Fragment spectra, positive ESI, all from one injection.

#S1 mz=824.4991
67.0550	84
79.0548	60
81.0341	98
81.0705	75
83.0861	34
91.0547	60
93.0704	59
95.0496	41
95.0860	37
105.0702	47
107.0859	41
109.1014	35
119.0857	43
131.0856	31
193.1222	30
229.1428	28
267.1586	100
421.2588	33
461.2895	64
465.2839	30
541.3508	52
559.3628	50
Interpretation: Small ions: 131.0856 C10H11+, 119.0857 C9H11+, 109.1014 C8H13+, 107.0859 C8H11+, 105.0702 C8H9+, 95.0860 C7H11+, 95.0496 C6H7O+, 93.0704 C7H9+, 91.0547 C7H7+, 83.0861 C6H11+, 81.0705 C6H9+, 81.0341 C5H5O+, 79.0548 C6H7+, 67.0550 C5H7+. CE 27.5.

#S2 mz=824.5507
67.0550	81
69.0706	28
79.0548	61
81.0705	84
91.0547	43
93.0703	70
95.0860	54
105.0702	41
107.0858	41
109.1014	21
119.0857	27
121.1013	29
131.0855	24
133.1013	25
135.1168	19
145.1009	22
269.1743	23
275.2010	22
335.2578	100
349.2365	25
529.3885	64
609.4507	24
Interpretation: Small ions: 145.1009 C11H13+, 135.1168 C10H15+, 133.1013 C10H13+, 131.0855 C10H11+, 121.1013 C9H13+, 119.0857 C9H11+, 109.1014 C8H13+, 107.0858 C8H11+, 105.0702 C8H9+, 95.0860 C7H11+, 93.0703 C7H9+, 91.0547 C7H7+, 81.0705 C6H9+, 79.0548 C6H7+, 69.0706 C5H9+. CE 27.5.

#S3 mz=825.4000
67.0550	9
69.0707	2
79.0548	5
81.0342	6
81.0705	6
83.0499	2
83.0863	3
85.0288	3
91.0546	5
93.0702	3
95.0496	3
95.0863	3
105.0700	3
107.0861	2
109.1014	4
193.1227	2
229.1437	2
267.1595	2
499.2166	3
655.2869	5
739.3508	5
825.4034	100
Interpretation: Small ions: 109.1014 C8H13+, 107.0861 C8H11+, 105.0700 C8H9+, 95.0863 C7H11+, 95.0496 C6H7O+, 93.0702 C7H9+, 91.0546 C7H7+, 85.0288 C4H5O2+, 83.0863 C6H11+, 81.0705 C6H9+, 81.0342 C5H5O+, 79.0548 C6H7+. CE 27.5.

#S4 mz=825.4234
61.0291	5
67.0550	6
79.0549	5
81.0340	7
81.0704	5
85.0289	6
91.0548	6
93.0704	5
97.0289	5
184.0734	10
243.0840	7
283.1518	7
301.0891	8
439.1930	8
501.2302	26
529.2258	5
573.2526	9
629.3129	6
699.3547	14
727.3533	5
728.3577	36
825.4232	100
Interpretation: Small ions: 97.0289 C5H5O2+, 93.0704 C7H9+, 91.0548 C7H7+, 85.0289 C4H5O2+, 81.0704 C6H9+, 81.0340 C5H5O+, 79.0549 C6H7+, 67.0550 C5H7+, 61.0291 C2H5O2+. CE 27.5.

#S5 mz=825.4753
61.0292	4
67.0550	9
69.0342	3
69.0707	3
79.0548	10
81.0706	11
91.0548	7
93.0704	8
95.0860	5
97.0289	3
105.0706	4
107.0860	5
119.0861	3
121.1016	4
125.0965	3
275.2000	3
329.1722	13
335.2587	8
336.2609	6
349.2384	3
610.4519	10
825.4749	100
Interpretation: Small ions: 125.0965 C8H13O+, 121.1016 C9H13+, 119.0861 C9H11+, 107.0860 C8H11+, 105.0706 C8H9+, 97.0289 C5H5O2+, 95.0860 C7H11+, 93.0704 C7H9+, 91.0548 C7H7+, 81.0706 C6H9+, 79.0548 C6H7+, 69.0342 C4H5O+. CE 27.5.

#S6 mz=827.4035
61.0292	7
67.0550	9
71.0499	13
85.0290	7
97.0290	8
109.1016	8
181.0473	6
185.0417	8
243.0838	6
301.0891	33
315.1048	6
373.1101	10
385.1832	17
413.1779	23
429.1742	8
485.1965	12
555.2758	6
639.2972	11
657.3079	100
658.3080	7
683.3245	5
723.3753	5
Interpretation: Small ions: 109.1016 C8H13+, 97.0290 C5H5O2+, 85.0290 C4H5O2+, 71.0499 C4H7O+, 67.0550 C5H7+. CE 27.5.

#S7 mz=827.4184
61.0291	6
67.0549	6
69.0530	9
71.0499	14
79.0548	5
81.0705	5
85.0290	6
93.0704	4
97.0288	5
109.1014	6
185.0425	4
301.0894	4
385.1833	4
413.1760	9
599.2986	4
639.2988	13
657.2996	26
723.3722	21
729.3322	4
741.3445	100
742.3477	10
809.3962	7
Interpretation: Small ions: 109.1014 C8H13+, 85.0290 C4H5O2+, 71.0499 C4H7O+, 67.0549 C5H7+, 61.0291 C2H5O2+. CE 27.5.

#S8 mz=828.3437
91.0549	13 "C7H7+"
95.0497	17 "C6H7O+"
107.0496	12 "C7H7O+"
123.0440	15 "C7H7O2+"
125.0599	12 "C7H9O2+"
137.0599	22 "C8H9O2+"
151.0749	16 "C9H11O2+"
153.0546	43 "C8H9O3+"
159.0806	12 "C11H11O+"
161.0596	14 "C10H9O2+"
167.0702	100 "C9H11O3+"
175.0755	19 "C11H11O2+"
187.0751	25 "C12H11O2+"
191.0702	13 "C11H11O3+"
325.1057	20
337.1065	18 "C20H17O5+"
339.1221	53 "C20H19O5+"
341.1378	43 "C20H21O5+"
351.1225	12 "C21H19O5+"
353.1383	15 "C21H21O5+"
355.1176	100 "C20H19O6+"
357.1327	38 "C20H21O6+"
Interpretation: Tentatively COc1cc(C(O)C(CO)Oc2c(OC)cc(C(O)C(CO)Oc3c(OC)cc(C4Oc5c(OC)cc(C=CCO)cc5C4CO)cc3OC)cc2OC)ccc1O or a related isomer (C42H50O16, [M+NH4]+). CE 27.5.
Possible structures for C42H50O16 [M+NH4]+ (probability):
- COc1cc(C(O)C(CO)Oc2c(OC)cc(C(O)C(CO)Oc3c(OC)cc(C4Oc5c(OC)cc(C=CCO)cc5C4CO)cc3OC)cc2OC)ccc1O (41%)
- Phyllostadimer A, COc1cc(C(O)C2COC(c3cc(OC)c(O)c(OC)c3)C(C3COC(C(O)c4ccc(O)c(OC)c4)COC3c3cc(OC)c(O)c(OC)c3)CO2)ccc1O (8%)
- other (51%)

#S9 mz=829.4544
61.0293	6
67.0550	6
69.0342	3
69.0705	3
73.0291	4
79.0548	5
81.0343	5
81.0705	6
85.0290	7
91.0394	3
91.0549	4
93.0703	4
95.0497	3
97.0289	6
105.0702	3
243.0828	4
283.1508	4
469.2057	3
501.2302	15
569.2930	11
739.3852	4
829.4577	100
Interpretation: Small ions: 105.0702 C8H9+, 97.0289 C5H5O2+, 95.0497 C6H7O+, 93.0703 C7H9+, 91.0549 C7H7+, 91.0394 C3H7O3+, 85.0290 C4H5O2+, 81.0705 C6H9+, 81.0343 C5H5O+, 79.0548 C6H7+, 73.0291 C3H5O2+, 69.0705 C5H9+, 69.0342 C4H5O+. CE 27.5.

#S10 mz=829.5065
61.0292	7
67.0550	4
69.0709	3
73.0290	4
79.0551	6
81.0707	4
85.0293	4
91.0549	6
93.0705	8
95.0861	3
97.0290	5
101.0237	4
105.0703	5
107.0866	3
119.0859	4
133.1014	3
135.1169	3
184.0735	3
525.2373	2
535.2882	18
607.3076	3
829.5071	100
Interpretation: Small ions: 135.1169 C10H15+, 133.1014 C10H13+, 119.0859 C9H11+, 105.0703 C8H9+, 101.0237 C4H5O3+, 97.0290 C5H5O2+, 95.0861 C7H11+, 93.0705 C7H9+, 91.0549 C7H7+, 73.0290 C3H5O2+. CE 27.5.

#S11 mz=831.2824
175.0363	1
176.0455	1
177.0536	1
189.0514	1
200.8158	1
203.0322	1
204.0391	1
205.0470	76 "C9H10NaO4+"
206.0515	2
218.0546	11 "C10H11NaO4+•"
219.0622	1
231.0634	1
232.0703	9 "C11H13NaO4+•"
249.0737	2
393.0977	1
407.1108	1
415.1350	7 "C29H19O3+"
421.1259	2
429.1514	11 "C21H26NaO8+"
634.2021	4
636.2214	1
831.2817	100 "C42H48NaO16+ (precursor)"
Interpretation: Ion C42H48NaO16+, likely [M+Na]+ of C42H48O16; structure open. CE 27.5.
Possible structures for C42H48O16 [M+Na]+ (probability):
- COc1cc(C(O)C(CO)Oc2c(OC)cc(C(O)C(CO)Oc3c(OC)cc(C4Oc5c(OC)cc(C=CC=O)cc5C4CO)cc3OC)cc2OC)ccc1O (28%)
- COc1cc(C(O)C(CO)Oc2c(OC)cc(C3Oc4c(OC)cc(C=CC=O)cc4C3CO)cc2OC)ccc1OC(CO)C(O)c1cc(OC)c(O)c(OC)c1 (in silico) (8%)
- other (64%)

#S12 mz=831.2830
137.0607	1
175.0367	1
176.0443	1
203.0328	1
205.0470	70 "C9H10NaO4+"
206.0508	2
218.0551	11 "C10H11NaO4+•"
219.0629	2
232.0708	9 "C11H13NaO4+•"
245.0791	1
249.0735	2
393.0972	1
408.1173	1
415.1363	8 "C20H24NaO8+"
421.1261	2
429.1519	9 "C21H26NaO8+"
634.2042	4
635.2078	1
831.2819	100 "C42H48NaO16+ (precursor)"
Interpretation: Ion C42H48NaO16+, likely [M+Na]+ of C42H48O16; structure open. CE 27.5.
Possible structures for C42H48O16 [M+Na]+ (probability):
- COc1cc(C(O)C(CO)Oc2c(OC)cc(C(O)C(CO)Oc3c(OC)cc(C4Oc5c(OC)cc(C=CC=O)cc5C4CO)cc3OC)cc2OC)ccc1O (28%)
- COc1cc(C(O)C(CO)Oc2c(OC)cc(C3Oc4c(OC)cc(C=CC=O)cc4C3CO)cc2OC)ccc1OC(CO)C(O)c1cc(OC)c(O)c(OC)c1 (in silico) (8%)
- other (64%)

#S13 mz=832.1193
81.0341	11 "C5H5O+"
203.0338	20 "C11H7O4+"
215.0339	13 "C12H7O4+"
229.0137	11
231.0285	50 "C12H7O5+"
247.0231	15 "C12H7O6+"
257.0082	12
259.0236	64 "C13H7O6+"
271.0245	13
275.0188	17 "C13H7O7+"
277.0341	74 "C13H9O7+"
285.0029	13
287.0182	13
297.0383	13
303.0132	100
315.0132	25
337.0336	11
375.0343	33 "C17H11O10+"
391.0288	10 "C17H11O11+"
459.0556	16 "C21H15O12+"
477.0677	14 "C21H17O13+"
495.0777	10 "C21H19O14+"
Interpretation: Tentative composition C35H30NO23+. Class: Tannins. CE 27.5.

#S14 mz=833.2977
58.9741	1
114.0374	1
147.0279	1
175.0365	58 "C8H8NaO3+"
204.0392	1
205.0476	3 "C9H10NaO4+"
278.8405	1
421.1283	1
425.1213	1
438.1289	2
439.1369	3 "C22H24NaO8+"
440.1453	3
453.1548	7 "C25H25O8+"
483.1706	1
593.1938	1
621.2087	2
635.2077	2
636.2256	1
650.2318	1
833.2972	100 "C42H50NaO16+ (precursor)"
Interpretation: Ion C42H50NaO16+, likely [M+Na]+ of C42H50O16; structure open. CE 27.5.
Possible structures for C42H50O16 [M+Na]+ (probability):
- COc1cc(C(O)C(CO)Oc2c(OC)cc(C3OCC4C(c5cc(OC)c(OC(CO)C(O)c6ccc(O)c(OC)c6)c(OC)c5)OCC34)cc2OC)ccc1O (22%)
- COc1cc(C(O)C(CO)Oc2ccc(C(O)C(CO)Oc3c(OC)cc(C4OCC5C(c6cc(OC)c(O)c(OC)c6)OCC45)cc3OC)cc2OC)ccc1O (6%)
- COc1cc(C(O)C(CO)Oc2c(OC)cc(C(O)C(CO)Oc3c(OC)cc(C4Oc5c(OC)cc(C=CCO)cc5C4CO)cc3OC)cc2OC)ccc1O (5%)
- COc1cc(C(O)C(CO)Oc2c(OC)cc(C3OCC4C(c5cc(OC)c(OC(CO)C(O)c6cccc(O)c6OC)c(OC)c5)OCC34)cc2OC)ccc1O (4%)
- other (63%)

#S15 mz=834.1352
81.0342	4 "C5H5O+"
109.0288	3
127.0392	4 "C6H7O3+"
187.0387	4
203.0338	4
213.0180	3
215.0340	4
231.0286	18 "C12H7O5+"
241.0130	3
247.0236	3
257.0083	4
259.0237	31 "C13H7O6+"
275.0187	5 "C13H7O7+"
276.0263	9
277.0341	100 "C13H9O7+"
278.0372	3
285.0033	3
291.0497	3
303.0133	50
321.0236	3
335.0393	5 "C15H11O9+"
465.0664	5 "C20H17O13+"
Interpretation: Ion C35H32NO23+, likely [M+NH4]+ of C35H28O23; structure open. Class: Tannins. CE 27.5.

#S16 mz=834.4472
67.0550	24 "C5H7+"
69.0706	9 "C5H9+"
79.0549	27 "C6H7+"
81.0705	29 "C6H9+"
83.0497	5 "C5H7O+"
83.0861	6 "C6H11+"
91.0547	18 "C7H7+"
93.0704	30 "C7H9+"
95.0496	8 "C6H7O+"
95.0860	12 "C7H11+"
105.0701	13 "C8H9+"
107.0859	11 "C8H11+"
119.0856	10 "C9H11+"
121.1013	6 "C9H13+"
133.1012	6 "C10H13+"
147.1168	11 "C11H15+"
149.1322	7 "C11H17+"
171.1163	7 "C13H15+"
207.1381	7 "C13H19O2+"
269.1743	21 "C15H25O4+"
281.1744	19 "C16H25O4+"
475.3054	100 "C28H43O6+"
Interpretation: Ion C40H68NO17+, likely [M+NH4]+ of C40H64O17; structure open. CE 27.5.

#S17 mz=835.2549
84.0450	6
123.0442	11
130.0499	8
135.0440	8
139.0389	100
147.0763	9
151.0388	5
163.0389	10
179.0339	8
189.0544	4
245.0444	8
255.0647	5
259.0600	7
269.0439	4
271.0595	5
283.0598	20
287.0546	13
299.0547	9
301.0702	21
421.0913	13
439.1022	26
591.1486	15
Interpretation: Small ions: 147.0763 C5H11N2O3+, 139.0389 C7H7O3+, 130.0499 C5H8NO3+, 123.0442 C7H7O2+, 84.0450 C4H6NO+. CE 27.5.

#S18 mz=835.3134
137.0600	2 "C8H9O2+"
167.0701	1
175.0364	10 "C8H8NaO3+"
176.0438	1
189.0532	3 "C9H10NaO3+"
205.0469	37 "C9H10NaO4+"
218.0546	7 "C10H11NaO4+•"
232.0704	6 "C11H13NaO4+•"
233.0751	1
249.0741	2 "C11H14NaO5+"
253.0885	1
363.1204	1
412.1504	2
415.1349	4 "C29H19O3+"
425.1566	9 "C22H26NaO7+"
429.1527	7 "C21H26NaO8+"
439.1733	1
455.1658	5 "C32H23O3+"
638.2310	3
639.2358	1
681.1248	1
835.3126	100 "C42H52NaO16+ (precursor)"
Interpretation: Ion C42H52NaO16+, likely [M+Na]+ of C42H52O16; structure open. CE 27.5.
Possible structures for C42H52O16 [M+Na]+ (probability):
- COc1cc(C(O)C(CO)Oc2c(OC)cc(C(O)C(CO)Oc3c(OC)cc(C4Oc5c(OC)cc(CCCO)cc5C4CO)cc3OC)cc2OC)ccc1O (in silico) (20%)
- other (80%)

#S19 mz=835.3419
136.0758	14 "C8H10NO+"
166.0862	20 "C9H12NO2+"
175.0365	17
237.1020	20 "C15H13N2O+"
249.1021	18 "C16H13N2O+"
264.0891	12 "C16H12N2O2+•"
265.0972	12 "C16H13N2O2+"
277.0968	17 "C17H13N2O2+"
279.1123	17 "C17H15N2O2+"
293.0910	39 "C14H15NO6+•"
305.0921	12 "C18H13N2O3+"
307.1073	16 "C18H15N2O3+"
339.1334	12 "C19H19N2O4+"
351.0973	43 "C19H15N2O5+"
366.1208	13 "C20H18N2O5+•"
383.1231	18 "C20H19N2O6+"
536.2018	17 "C28H30N3O8+"
550.2184	16 "C29H32N3O8+"
641.2594	28
680.2437	31 "C34H38N3O12+"
681.2520	19 "C34H39N3O12+•"
713.2780	100 "C35H43N3O13+•"
Interpretation: Ion C42H51N4O14+, likely [M+H]+ of C42H50N4O14; structure open. Class: Tetrapyrroles and derivatives. CE 27.5.

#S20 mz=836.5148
67.0550	34 "C5H7+"
69.0707	32 "C5H9+"
79.0549	31 "C6H7+"
81.0705	37 "C6H9+"
91.0548	40 "C7H7+"
93.0704	26 "C7H9+"
95.0860	21 "C7H11+"
97.0652	29 "C6H9O+"
105.0702	59 "C8H9+"
107.0494	14 "C7H7O+"
107.0859	16 "C8H11+"
117.0702	11 "C9H9+"
119.0857	31 "C9H11+"
131.0856	17 "C10H11+"
133.1012	28 "C10H13+"
145.1010	12 "C11H13+"
147.1167	12 "C11H15+"
275.2004	69 "C18H27O2+"
291.1952	37 "C18H27O3+"
349.2371	30 "C21H33O4+"
365.2322	27 "C21H33O5+"
639.4249	100 "C39H59O7+"
Interpretation: Ion C45H74NO13+, likely [M+NH4]+ of C45H70O13; structure open. CE 27.5.

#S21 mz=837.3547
138.0914	15 "C8H12NO+"
166.0864	32 "C9H12NO2+"
172.0393	18 "C10H6NO2+"
190.0491	17 "C8H6N4O2+•"
204.0655	31 "C11H10NO3+"
227.1167	16
271.1073	16 "C15H15N2O3+"
279.1124	17 "C17H15N2O2+"
315.1322	20 "C14H21NO7+•"
325.1169	24 "C15H19NO7+•"
339.1343	25 "C19H19N2O4+"
357.1445	21 "C19H21N2O5+"
367.1294	27 "C20H19N2O5+"
399.1564	29 "C21H23N2O6+"
458.1683	23
611.2488	100
642.2657	17 "C32H40N3O11+"
643.2747	26
682.2601	91 "C34H40N3O12+"
683.2644	23
715.2930	22 "C35H45N3O13+•"
773.3033	34 "C40H45N4O12+ (C2H8O2 lost)"
Interpretation: Ion C42H53N4O14+, likely [M+H]+ of C42H52N4O14; structure open. Class: Tetrapyrroles and derivatives. CE 27.5.

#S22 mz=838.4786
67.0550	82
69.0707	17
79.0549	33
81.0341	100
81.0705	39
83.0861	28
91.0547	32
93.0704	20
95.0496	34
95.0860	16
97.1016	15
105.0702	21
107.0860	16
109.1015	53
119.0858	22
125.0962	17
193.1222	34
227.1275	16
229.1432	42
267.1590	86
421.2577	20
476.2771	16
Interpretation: Small ions: 125.0962 C8H13O+, 119.0858 C9H11+, 109.1015 C8H13+, 107.0860 C8H11+, 105.0702 C8H9+, 97.1016 C7H13+, 95.0860 C7H11+, 95.0496 C6H7O+, 93.0704 C7H9+, 91.0547 C7H7+, 83.0861 C6H11+, 81.0705 C6H9+, 81.0341 C5H5O+, 79.0549 C6H7+. CE 27.5.

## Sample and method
Study organism: Stachyurus yunnanensis
MS platform: Q Exactive
Title: Reference metabolome of Stachyurus yunnanensis, several tissues, redundant spectra removed
